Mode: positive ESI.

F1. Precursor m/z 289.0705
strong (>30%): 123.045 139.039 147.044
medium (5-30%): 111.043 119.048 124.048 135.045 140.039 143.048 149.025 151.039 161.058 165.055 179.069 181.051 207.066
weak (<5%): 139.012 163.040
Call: Likely formula C15H12O6 ([M+H]+, ion C15H13O6+). (p = 0.79). Elutes at 101 s.
Possible structures (probability): O=C1C=CC(C2Oc3cc(O)cc(O)c3CC2O)=CC1=O as [M+H]+: 0.18; Epigallocatechin, Oc1cc(O)c2c(c1)OC(c1cc(O)c(O)c(O)c1)C(O)C2 as [M+H-H2O]+: 0.05; Oc1ccc2c(c1)OC1c3c(O)cc(O)cc3OC2C1O as [M+H]+: 0.03; other: 0.74
Peaks: 123.045 C7H7O2+; 135.045 C8H7O2+; 139.039 C7H7O3+; 147.044 C9H7O2+; 151.039 C8H7O3+; 163.040 C9H7O3+; 165.055 C9H9O3+; 207.066 C11H11O4+

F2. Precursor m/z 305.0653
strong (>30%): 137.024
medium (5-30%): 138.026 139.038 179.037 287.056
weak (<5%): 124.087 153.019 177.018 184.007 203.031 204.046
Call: Likely formula C15H12O7 ([M+H]+, ion C15H13O7+). A better scan would help confirm this. (p = 0.84). Elutes at 185 s.
Peaks: 137.024 C7H5O3+; 139.038 C7H7O3+

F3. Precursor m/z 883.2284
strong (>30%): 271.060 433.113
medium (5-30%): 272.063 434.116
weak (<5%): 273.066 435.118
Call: Tentative composition C42H43O21+. (p = 0.77). Elutes at 195 s.
Peaks: 271.060 C15H11O5+; 433.113 C21H21O10+

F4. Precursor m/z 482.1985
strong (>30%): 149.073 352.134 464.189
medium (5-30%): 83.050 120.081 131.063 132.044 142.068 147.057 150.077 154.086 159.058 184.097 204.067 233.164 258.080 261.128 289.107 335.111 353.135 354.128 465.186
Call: Likely formula C19H35N3O7S2 ([M+H]+, ion C19H36N3O7S2+). (p = 0.85). Elutes at 197 s.
Peaks: 83.050 C5H7O+; 120.081 C8H10N+; 131.063 C5H11N2S+; 132.044 C8H6NO+; 142.068 C7H12NS+; 154.086 C8H12NO2+; 159.058 C6H11N2OS+; 184.097 C9H14NO3+; 233.164 C14H21N2O+; 258.080 C11H16NO4S+; 289.107 C8H21N2O7S+; 352.134 C16H22N3O4S+; 464.189 C19H34N3O6S2+

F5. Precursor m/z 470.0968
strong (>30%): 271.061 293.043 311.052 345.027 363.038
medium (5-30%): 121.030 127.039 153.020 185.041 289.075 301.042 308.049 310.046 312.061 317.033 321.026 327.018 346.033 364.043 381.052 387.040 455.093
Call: By mass alone: 127.039 C6H7O3+. Elutes at 203 s.

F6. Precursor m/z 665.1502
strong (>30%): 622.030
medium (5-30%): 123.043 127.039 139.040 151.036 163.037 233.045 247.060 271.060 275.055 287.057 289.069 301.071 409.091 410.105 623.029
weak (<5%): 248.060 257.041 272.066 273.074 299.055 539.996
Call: The ion is C33H29O15+. A better scan would help confirm this. Some main peaks are unassigned, so the spectrum may be mixed. Elutes at 206 s.

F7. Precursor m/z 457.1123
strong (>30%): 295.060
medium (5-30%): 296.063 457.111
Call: Tentative composition C21H22NaO10+. This ion alone may not settle the call. (p = 0.89). Elutes at 209 s.
Peaks: 295.060 C17H11O5+; 457.111 C21H22NaO10+ precursor

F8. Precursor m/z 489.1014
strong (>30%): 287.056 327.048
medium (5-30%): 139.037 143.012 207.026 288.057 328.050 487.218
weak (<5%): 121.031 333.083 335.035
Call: Losses from the precursor: C6H10O5 to 327.048. Ranked ion formulas (unconfirmed): C28H17N4O3S+, score 0.11. Elutes at 216 s.

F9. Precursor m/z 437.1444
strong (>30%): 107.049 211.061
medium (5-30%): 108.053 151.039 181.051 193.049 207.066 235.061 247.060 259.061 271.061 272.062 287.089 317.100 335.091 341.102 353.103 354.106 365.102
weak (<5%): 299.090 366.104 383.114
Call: Likely Nothofagin, O=C(CCc1ccc(O)cc1)c1c(O)cc(O)c(C2OC(CO)C(O)C(O)C2O)c1O or a close isomer (C21H24O10, [M+H]+). (p = 0.71). Elutes at 235 s.
Possible structures for C21H24O10 [M+H]+ (probability): Nothofagin, O=C(CCc1ccc(O)cc1)c1c(O)cc(O)c(C2OC(CO)C(O)C(O)C2O)c1O: 0.45; Phloridzin, O=C(CCc1ccc(O)cc1)c1c(O)cc(O)cc1OC1OC(CO)C(O)C(O)C1O: 0.03; other: 0.52
Peaks: 107.049 C7H7O+; 151.039 C8H7O3+; 181.051 C9H9O4+; 193.049 C10H9O4+; 207.066 C11H11O4+; 235.061 C12H11O5+; 247.060 C13H11O5+; 259.061 C14H11O5+; 271.061 C15H11O5+; 335.091 C20H15O5+; 341.102 C19H17O6+; 353.103 C20H17O6+; 365.102 C21H17O6+; 383.114 C21H19O7+

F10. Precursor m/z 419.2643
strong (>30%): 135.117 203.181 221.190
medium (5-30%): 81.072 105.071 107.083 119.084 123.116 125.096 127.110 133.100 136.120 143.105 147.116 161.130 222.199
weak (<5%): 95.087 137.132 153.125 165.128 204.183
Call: Likely formula C21H38O8 ([M+H]+, ion C21H39O8+). This ion alone may not settle the call. (p = 0.77). Elutes at 265 s.
Peaks: 125.096 C8H13O+; 135.117 C10H15+; 137.132 C10H17+; 147.116 C11H15+; 165.128 C11H17O+; 203.181 C15H23+; 221.190 C15H25O+

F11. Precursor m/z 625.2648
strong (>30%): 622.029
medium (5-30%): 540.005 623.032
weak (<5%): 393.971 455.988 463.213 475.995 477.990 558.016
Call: Tentative composition C33H38N4NaO7+. This ion alone may not settle the call. Some main peaks are unassigned, so the spectrum may be mixed. Elutes at 277 s.

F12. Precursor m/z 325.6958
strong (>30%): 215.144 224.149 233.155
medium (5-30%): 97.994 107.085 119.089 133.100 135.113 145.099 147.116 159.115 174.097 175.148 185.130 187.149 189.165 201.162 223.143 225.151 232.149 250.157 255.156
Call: No confident match or formula. Elutes at 377 s.

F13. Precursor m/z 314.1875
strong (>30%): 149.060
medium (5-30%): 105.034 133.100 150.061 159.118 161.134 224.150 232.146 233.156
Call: Ranked ion formulas (unconfirmed): C16H29NO3P+, score 0.09. Elutes at 377 s.

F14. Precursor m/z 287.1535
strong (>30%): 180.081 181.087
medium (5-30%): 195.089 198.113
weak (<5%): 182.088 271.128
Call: Tentative composition C20H19N2+. A better scan would help confirm this. (p = 0.69). Elutes at 450 s.
Peaks: 180.081 C13H10N+

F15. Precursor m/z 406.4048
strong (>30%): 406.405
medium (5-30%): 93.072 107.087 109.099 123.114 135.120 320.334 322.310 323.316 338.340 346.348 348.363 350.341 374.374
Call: Ranked ion formulas (unconfirmed): C27H52NO+, score 0.65. Top candidate: [M+H]+ of C27H51NO. If C27H52NO+: assigned ions: 350.341 C23H44NO+, 348.363 C24H46N+, 346.348 C24H44N+, 322.310 C21H40NO+, 107.087 C8H11+. Elutes at 624 s.

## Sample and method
Source given for the study: food metagenome
MS platform: maXis
Study design: Global FoodOmics survey of thousands of food and beverage samples, ethanol-extracted and profiled by untargeted LC-MS/MS. It includes a cider fermentation time series of apple juice and skin sampled over fermentation days across orchards and apple varieties.
Sample: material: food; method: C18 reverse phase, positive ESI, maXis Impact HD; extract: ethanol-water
Dataset: GFOP - Food - Plate1-26;28
